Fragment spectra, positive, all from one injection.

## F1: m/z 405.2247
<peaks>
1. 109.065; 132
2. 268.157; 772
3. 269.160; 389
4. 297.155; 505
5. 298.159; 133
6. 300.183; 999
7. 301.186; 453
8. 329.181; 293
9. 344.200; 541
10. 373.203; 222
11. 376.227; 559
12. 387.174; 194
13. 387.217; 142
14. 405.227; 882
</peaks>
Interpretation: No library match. No formula scored well. By mass alone: 109.065 C7H9O+. tR 463 s.

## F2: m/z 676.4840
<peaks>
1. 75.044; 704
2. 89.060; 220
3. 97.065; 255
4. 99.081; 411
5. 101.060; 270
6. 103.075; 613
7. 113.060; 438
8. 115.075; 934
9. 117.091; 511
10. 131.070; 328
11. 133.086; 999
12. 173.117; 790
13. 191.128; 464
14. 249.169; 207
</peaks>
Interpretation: Likely formula C32H66O13 ([M+NH4]+, ion C32H70NO13+). (p = 0.86). tR 463 s.
Peak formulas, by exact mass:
  75.044 C3H7O2+
  89.060 C4H9O2+
  97.065 C6H9O+
  99.081 C6H11O+
  101.060 C5H9O2+
  103.075 C5H11O2+
  113.060 C6H9O2+
  115.075 C6H11O2+
  117.091 C6H13O2+
  131.070 C6H11O3+
  133.086 C6H13O3+
  173.117 C9H17O3+
  191.128 C9H19O4+
  249.169 C12H25O5+

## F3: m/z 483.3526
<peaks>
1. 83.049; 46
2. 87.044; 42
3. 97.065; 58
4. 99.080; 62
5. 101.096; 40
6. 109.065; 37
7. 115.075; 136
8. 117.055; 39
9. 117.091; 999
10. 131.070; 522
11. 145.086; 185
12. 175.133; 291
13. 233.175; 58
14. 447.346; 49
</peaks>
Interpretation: [M+H]+ of C24H50O9; best candidate, uncertain: PPG (8), CC(O)COC(C)COC(C)COC(C)COC(C)COC(C)COC(C)COC(C)CO. (p = 0.57). tR 468 s.
Structure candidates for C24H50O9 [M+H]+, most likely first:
  PPG (8), CC(O)COC(C)COC(C)COC(C)COC(C)COC(C)COC(C)COC(C)CO: 0.57
  CC(O)COC(C)COC(C)COC(C)COCC(C)OCC(C)OCC(C)OCC(C)O: 0.06
  OCCCOCCCOCCCOCCCOCCCOCCCOCCCOCCCO: 0.06
  other: 0.31
Peak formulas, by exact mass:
  83.049 C5H7O+
  87.044 C4H7O2+
  97.065 C6H9O+
  99.080 C6H11O+
  115.075 C6H11O2+
  117.091 C6H13O2+
  131.070 C6H11O3+
  145.086 C7H13O3+
  175.133 C9H19O3+
  233.175 C12H25O4+

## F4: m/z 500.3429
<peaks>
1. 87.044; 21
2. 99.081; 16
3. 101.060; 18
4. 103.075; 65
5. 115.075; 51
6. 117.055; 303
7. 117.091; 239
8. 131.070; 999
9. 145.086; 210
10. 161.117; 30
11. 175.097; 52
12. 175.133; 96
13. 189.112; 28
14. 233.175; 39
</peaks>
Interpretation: Tentative composition C23H50NO10+. (p = 0.71). tR 472 s.
Peak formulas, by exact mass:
  103.075 C5H11O2+
  115.075 C6H11O2+
  117.055 C5H9O3+
  117.091 C6H13O2+
  131.070 C6H11O3+
  145.086 C7H13O3+
  175.097 C8H15O4+
  175.133 C9H19O3+

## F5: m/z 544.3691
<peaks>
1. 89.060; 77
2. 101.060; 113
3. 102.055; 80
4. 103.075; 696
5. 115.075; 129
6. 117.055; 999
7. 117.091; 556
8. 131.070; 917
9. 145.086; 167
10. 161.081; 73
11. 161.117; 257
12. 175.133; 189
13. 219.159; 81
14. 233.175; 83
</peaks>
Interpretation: Tentative composition C25H54NO11+. This spectrum alone may not be enough to confirm it. (p = 0.67). tR 476 s.
Peak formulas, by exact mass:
  89.060 C4H9O2+
  101.060 C5H9O2+
  103.075 C5H11O2+
  115.075 C6H11O2+
  117.055 C5H9O3+
  117.091 C6H13O2+
  131.070 C6H11O3+
  145.086 C7H13O3+
  161.081 C7H13O4+
  161.117 C8H17O3+
  175.133 C9H19O3+
  219.159 C11H23O4+
  233.175 C12H25O4+

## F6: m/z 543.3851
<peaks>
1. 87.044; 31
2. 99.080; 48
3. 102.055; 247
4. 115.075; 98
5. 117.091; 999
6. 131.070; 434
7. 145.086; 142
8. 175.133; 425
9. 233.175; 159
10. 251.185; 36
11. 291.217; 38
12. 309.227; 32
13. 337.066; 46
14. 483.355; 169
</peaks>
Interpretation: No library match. No formula scored well. By mass alone: 145.086 C7H13O3+, 131.070 C6H11O3+, 117.091 C6H13O2+, 115.075 C6H11O2+, 102.055 C4H8NO2+. tR 476 s.

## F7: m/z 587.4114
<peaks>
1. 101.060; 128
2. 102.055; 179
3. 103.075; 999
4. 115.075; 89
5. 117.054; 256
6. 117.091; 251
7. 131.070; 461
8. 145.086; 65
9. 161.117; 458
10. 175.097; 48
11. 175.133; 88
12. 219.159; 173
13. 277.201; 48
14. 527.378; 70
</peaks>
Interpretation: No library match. Formula candidates: C27H59N2O11+ 0.09. By mass alone: 161.117 C8H17O3+, 145.086 C7H13O3+, 131.070 C6H11O3+, 117.091 C6H13O2+, 117.054 C5H9O3+, 115.075 C6H11O2+, 103.075 C5H11O2+, 102.055 C4H8NO2+, 101.060 C5H9O2+. tR 480 s.

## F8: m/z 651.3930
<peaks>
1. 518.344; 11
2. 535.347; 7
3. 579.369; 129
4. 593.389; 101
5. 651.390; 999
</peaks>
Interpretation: The ion is C30H60NaO13+. Another ion of the same compound would help confirm this. tR 481 s.

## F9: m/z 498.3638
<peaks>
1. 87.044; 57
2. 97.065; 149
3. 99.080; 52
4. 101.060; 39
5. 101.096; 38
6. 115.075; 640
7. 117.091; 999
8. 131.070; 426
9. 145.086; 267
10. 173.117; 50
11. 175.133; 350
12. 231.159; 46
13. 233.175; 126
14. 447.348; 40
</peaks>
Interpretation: Likely formula C24H48O9 ([M+NH4]+, ion C24H52NO9+). (p = 0.87). tR 482 s.
Peak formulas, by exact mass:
  87.044 C4H7O2+
  97.065 C6H9O+
  99.080 C6H11O+
  115.075 C6H11O2+
  117.091 C6H13O2+
  131.070 C6H11O3+
  145.086 C7H13O3+
  173.117 C9H17O3+
  175.133 C9H19O3+
  231.159 C12H23O4+
  233.175 C12H25O4+

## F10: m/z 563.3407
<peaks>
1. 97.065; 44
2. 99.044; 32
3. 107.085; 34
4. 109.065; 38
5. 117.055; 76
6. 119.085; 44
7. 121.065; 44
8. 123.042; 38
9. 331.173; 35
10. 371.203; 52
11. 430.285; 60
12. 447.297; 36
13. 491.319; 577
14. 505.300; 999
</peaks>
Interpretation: The ion is C26H52NaO11+. Another ion of the same compound would help confirm this. tR 486 s.

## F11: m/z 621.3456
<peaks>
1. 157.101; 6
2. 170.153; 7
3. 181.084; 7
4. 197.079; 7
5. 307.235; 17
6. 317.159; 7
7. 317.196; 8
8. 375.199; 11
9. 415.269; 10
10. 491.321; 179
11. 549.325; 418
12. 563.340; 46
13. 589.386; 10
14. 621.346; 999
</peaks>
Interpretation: Likely formula C28H54O13 ([M+Na]+, ion C28H54NaO13+). Another ion of the same compound would help confirm this. (p = 0.78). tR 488 s.
Peak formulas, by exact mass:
  549.325 C25H50NaO11+
  563.340 C26H52NaO11+
  621.346 precursor

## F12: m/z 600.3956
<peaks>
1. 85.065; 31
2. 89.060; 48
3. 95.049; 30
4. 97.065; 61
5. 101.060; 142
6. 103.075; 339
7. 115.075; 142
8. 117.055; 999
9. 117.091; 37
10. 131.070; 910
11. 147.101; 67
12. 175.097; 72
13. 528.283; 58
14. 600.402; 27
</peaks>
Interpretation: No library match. Formula candidates: C28H58NO12+ 0.67. If right, neutral C28H54O12, [M+NH4]+. Under C28H58NO12+: fragments: 175.097 C8H15O4+, 147.101 C7H15O3+, 131.070 C6H11O3+, 117.055 C5H9O3+, 115.075 C6H11O2+, 103.075 C5H11O2+, 101.060 C5H9O2+, 97.065 C6H9O+, 89.060 C4H9O2+. tR 488 s.

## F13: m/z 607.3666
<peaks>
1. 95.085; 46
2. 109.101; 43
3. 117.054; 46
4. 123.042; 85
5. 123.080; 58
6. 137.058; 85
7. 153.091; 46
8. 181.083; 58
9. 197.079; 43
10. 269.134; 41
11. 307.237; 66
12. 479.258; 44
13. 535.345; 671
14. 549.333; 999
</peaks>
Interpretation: The ion is C28H56NaO12+. Another ion of the same compound would help confirm this. tR 488 s.

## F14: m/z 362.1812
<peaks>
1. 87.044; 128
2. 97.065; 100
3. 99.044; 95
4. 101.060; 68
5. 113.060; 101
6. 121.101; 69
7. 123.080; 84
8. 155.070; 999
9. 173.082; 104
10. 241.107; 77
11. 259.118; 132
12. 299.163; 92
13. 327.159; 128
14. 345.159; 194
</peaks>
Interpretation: [M+NH4]+ of C16H24O8; best candidate, uncertain: CC1CC(=O)OC(C)CC(=O)OC(C)CC(=O)OC(C)CC(=O)O1. (p = 0.50). tR 490 s.
Structure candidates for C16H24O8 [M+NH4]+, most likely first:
  CC1CC(=O)OC(C)CC(=O)OC(C)CC(=O)OC(C)CC(=O)O1: 0.50
  other: 0.50
Peak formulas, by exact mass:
  87.044 C4H7O2+
  97.065 C6H9O+
  99.044 C5H7O2+
  101.060 C5H9O2+
  113.060 C6H9O2+
  121.101 C9H13+
  123.080 C8H11O+
  155.070 C8H11O3+
  173.082 C8H13O4+
  241.107 C12H17O5+
  259.118 C12H19O6+

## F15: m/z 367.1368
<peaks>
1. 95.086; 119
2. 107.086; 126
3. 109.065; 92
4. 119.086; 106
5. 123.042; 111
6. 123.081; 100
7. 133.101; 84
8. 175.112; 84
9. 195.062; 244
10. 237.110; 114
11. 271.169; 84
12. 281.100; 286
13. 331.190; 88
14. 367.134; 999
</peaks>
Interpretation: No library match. Formula candidates: C16H24NaO8+ 0.21. By mass alone: 133.101 C10H13+, 123.081 C8H11O+, 119.086 C9H11+, 109.065 C7H9O+, 107.086 C8H11+, 95.086 C7H11+. tR 490 s.

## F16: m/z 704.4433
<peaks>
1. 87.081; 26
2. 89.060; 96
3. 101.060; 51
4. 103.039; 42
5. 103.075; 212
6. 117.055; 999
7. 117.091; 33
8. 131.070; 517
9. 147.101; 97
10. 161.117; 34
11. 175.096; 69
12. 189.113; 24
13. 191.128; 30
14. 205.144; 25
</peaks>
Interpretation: Tentative composition C32H66NO15+. This spectrum alone may not be enough to confirm it. (p = 0.51). tR 490 s.
Peak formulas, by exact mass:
  89.060 C4H9O2+
  101.060 C5H9O2+
  103.039 C4H7O3+
  103.075 C5H11O2+
  117.055 C5H9O3+
  131.070 C6H11O3+
  147.101 C7H15O3+
  175.096 C8H15O4+

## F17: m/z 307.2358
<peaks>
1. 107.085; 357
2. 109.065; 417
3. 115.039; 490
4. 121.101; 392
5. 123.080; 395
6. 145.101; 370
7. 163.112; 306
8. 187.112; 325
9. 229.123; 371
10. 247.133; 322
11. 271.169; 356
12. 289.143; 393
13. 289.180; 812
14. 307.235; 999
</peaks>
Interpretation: The ion is C16H32N2NaO2+. Another ion of the same compound would help confirm this. tR 490 s.

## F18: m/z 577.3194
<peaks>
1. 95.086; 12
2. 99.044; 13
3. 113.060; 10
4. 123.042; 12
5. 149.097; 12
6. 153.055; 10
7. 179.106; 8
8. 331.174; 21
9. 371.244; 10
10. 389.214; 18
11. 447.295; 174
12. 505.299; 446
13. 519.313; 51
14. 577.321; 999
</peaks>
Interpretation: Likely formula C26H50O12 ([M+Na]+, ion C26H50NaO12+). (p = 0.75). tR 491 s.
Structure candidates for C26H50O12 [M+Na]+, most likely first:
  CCCCCCC(=O)OCCOCCOCCOCCOCCOCCOCCOCCOCCC(=O)O: 0.10
  CCCCCCCC(=O)OCCOCCOCCOCCOCCOCCOCCOCCOCC(=O)O: 0.03
  other: 0.87
Peak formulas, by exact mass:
  331.174 C14H28NaO7+
  389.214 C17H34NaO8+
  447.295 C23H43O8+
  505.299 C23H46NaO10+
  519.313 C24H48NaO10+
  577.321 precursor

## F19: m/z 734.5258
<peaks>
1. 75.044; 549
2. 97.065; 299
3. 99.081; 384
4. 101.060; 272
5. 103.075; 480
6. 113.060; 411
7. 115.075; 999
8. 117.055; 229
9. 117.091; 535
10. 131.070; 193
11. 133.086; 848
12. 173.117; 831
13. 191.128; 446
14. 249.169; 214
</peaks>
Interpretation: Tentative composition C35H76NO14+. (p = 0.65). tR 495 s.
Peak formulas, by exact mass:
  75.044 C3H7O2+
  97.065 C6H9O+
  99.081 C6H11O+
  101.060 C5H9O2+
  103.075 C5H11O2+
  113.060 C6H9O2+
  115.075 C6H11O2+
  117.055 C5H9O3+
  117.091 C6H13O2+
  131.070 C6H11O3+
  133.086 C6H13O3+
  173.117 C9H17O3+
  191.128 C9H19O4+
  249.169 C12H25O5+

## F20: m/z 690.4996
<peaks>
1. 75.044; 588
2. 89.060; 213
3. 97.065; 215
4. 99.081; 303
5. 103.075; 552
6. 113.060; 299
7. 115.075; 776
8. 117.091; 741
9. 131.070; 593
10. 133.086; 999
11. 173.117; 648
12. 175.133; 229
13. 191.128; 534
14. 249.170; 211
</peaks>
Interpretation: Likely formula C33H68O13 ([M+NH4]+, ion C33H72NO13+). (p = 0.83). tR 499 s.
Peak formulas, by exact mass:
  75.044 C3H7O2+
  89.060 C4H9O2+
  97.065 C6H9O+
  99.081 C6H11O+
  103.075 C5H11O2+
  113.060 C6H9O2+
  115.075 C6H11O2+
  117.091 C6H13O2+
  131.070 C6H11O3+
  133.086 C6H13O3+
  173.117 C9H17O3+
  175.133 C9H19O3+
  191.128 C9H19O4+
  249.170 C12H25O5+

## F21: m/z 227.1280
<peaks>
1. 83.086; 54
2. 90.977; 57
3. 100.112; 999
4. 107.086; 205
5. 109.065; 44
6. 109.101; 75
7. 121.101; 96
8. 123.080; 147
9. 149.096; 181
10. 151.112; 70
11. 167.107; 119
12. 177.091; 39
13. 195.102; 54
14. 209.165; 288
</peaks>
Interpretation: Likely formula C12H18O4 ([M+H]+, ion C12H19O4+). Much of the strong signal is not assigned to this ion. tR 499 s.

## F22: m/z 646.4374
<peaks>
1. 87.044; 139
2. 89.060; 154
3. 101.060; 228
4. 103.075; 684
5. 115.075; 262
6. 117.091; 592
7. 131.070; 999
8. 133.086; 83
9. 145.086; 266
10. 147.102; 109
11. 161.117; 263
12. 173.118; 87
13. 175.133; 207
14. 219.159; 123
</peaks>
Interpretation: Tentative composition C30H64NO13+. (p = 0.56). tR 500 s.
Peak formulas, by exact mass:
  87.044 C4H7O2+
  89.060 C4H9O2+
  101.060 C5H9O2+
  103.075 C5H11O2+
  115.075 C6H11O2+
  117.091 C6H13O2+
  131.070 C6H11O3+
  133.086 C6H13O3+
  145.086 C7H13O3+
  147.102 C7H15O3+
  161.117 C8H17O3+
  173.118 C9H17O3+
  175.133 C9H19O3+
  219.159 C11H23O4+

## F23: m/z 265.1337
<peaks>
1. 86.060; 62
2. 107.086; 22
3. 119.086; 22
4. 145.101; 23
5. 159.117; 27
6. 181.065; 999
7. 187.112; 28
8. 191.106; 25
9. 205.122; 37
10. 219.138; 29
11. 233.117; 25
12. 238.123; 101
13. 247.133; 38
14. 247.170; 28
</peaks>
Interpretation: Likely formula C17H16N2O ([M+H]+, ion C17H17N2O+). (p = 0.83). tR 501 s.
Structure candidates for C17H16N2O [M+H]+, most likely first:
  N-(2-cyanopropan-2-yl)-4-phenylbenzamide, CC(C)(C#N)NC(=O)c1ccc(-c2ccccc2)cc1: 0.18
  other: 0.82
Peak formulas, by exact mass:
  86.060 C4H8NO+
  181.065 C13H9O+
  238.123 C16H16NO+

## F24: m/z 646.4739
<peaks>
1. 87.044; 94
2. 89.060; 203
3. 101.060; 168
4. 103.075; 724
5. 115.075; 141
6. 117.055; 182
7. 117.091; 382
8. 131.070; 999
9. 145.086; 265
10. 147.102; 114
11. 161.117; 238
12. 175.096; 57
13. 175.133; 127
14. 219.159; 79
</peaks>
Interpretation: Likely formula C31H64O12 ([M+NH4]+, ion C31H68NO12+). (p = 0.80). tR 506 s.
Peak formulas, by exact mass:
  87.044 C4H7O2+
  89.060 C4H9O2+
  101.060 C5H9O2+
  103.075 C5H11O2+
  115.075 C6H11O2+
  117.055 C5H9O3+
  117.091 C6H13O2+
  131.070 C6H11O3+
  145.086 C7H13O3+
  147.102 C7H15O3+
  161.117 C8H17O3+
  175.096 C8H15O4+
  175.133 C9H19O3+
  219.159 C11H23O4+

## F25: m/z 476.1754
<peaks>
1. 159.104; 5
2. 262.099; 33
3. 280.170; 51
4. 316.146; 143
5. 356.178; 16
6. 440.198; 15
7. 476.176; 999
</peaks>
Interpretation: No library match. Formula candidates: C26H32Cl2NO3+ 0.15. Losses from the precursor: HCl to 440.198. tR 511 s.

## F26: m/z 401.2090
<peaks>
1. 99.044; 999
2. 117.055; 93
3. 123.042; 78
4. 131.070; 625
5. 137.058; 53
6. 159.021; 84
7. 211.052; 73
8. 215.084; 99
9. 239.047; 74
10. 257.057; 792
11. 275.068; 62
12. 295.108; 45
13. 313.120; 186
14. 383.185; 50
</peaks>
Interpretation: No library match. Formula candidates: C25H30NaO3+ 0.09. By mass alone: 131.070 C6H11O3+, 117.055 C5H9O3+, 99.044 C5H7O2+. tR 517 s.

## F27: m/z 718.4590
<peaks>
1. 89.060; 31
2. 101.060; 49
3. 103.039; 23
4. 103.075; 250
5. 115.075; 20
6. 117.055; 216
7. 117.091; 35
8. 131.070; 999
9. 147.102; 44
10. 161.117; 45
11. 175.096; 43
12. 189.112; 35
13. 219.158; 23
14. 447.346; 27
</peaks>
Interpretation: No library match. No formula scored well. By mass alone: 131.070 C6H11O3+, 117.055 C5H9O3+, 103.075 C5H11O2+. tR 520 s.

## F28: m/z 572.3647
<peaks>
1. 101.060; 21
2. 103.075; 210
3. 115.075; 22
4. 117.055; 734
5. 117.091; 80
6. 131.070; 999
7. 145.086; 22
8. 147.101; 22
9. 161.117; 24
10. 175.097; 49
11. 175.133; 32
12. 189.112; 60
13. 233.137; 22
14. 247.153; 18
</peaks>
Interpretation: Likely formula C26H50O12 ([M+NH4]+, ion C26H54NO12+). A better scan would help confirm this. (p = 0.92). tR 521 s.
Structure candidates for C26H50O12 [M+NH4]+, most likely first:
  C=CCOCCOCCOCCOCCOCCOCCOCCOCCOCCOCCC(=O)OCC: 0.10
  CCOC(=O)CCOCCOCCOCCOCCOCCOCCOCCOCCC(=O)OC(C)(C)C: 0.05
  other: 0.85
Peak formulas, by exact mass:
  103.075 C5H11O2+
  117.055 C5H9O3+
  117.091 C6H13O2+
  131.070 C6H11O3+
  175.097 C8H15O4+
  189.112 C9H17O4+

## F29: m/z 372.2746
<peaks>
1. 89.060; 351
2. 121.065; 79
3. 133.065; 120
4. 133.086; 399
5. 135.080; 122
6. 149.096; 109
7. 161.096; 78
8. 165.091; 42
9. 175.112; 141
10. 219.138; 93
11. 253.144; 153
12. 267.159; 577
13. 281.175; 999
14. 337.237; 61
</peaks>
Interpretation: Likely formula C20H34O5 ([M+NH4]+, ion C20H38NO5+). Much of the strong signal is not assigned to this ion. tR 521 s.

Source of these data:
Source given for the study: environmental samples
Mass spectrometer: Q Exactive
Setting: dark incubation experiment
Extract: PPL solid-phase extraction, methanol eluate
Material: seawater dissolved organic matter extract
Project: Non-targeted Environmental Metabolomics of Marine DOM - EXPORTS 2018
